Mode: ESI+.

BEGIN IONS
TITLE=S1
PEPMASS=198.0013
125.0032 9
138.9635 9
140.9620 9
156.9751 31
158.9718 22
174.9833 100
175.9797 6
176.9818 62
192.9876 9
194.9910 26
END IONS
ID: Reads as inorganic or metal-containing ion. Estimated probability 0.80. Eluted at 266 s.

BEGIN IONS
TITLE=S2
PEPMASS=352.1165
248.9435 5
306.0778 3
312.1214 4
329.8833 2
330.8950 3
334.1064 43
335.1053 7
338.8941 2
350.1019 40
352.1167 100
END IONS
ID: Composition C18H19NNaO5+; not identified further. This scan alone may not settle the call. Eluted at 271 s.

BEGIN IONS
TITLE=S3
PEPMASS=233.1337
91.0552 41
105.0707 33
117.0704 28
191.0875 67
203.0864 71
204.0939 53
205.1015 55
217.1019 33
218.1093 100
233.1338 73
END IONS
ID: Composition C18H17+; not identified further. Likely class: Dibenzocycloheptenes. This scan alone may not settle the call. Estimated probability 0.98. Eluted at 272 s.
Assigned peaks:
- m/z 91.0552 C7H7+
- m/z 105.0707 C8H9+
- m/z 117.0704 C9H9+
- m/z 203.0864 C16H11+ (loss of C2H6)
- m/z 204.0939 C16H12+•
- m/z 205.1015 C16H13+ (loss of C2H4)
- m/z 217.1019 C17H13+ (loss of CH4)
- m/z 218.1093 C17H14+•
- m/z 233.1338 C18H17+ (precursor)

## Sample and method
Acquired on: impact
Preparation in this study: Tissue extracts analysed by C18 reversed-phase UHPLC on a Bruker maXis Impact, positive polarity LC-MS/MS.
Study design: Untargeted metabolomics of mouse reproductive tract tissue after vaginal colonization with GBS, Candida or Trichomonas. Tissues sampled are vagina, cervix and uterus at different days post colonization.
Sample: run type: standard; material: standard mix; method: C18 RP-UHPLC positive maXis Impact
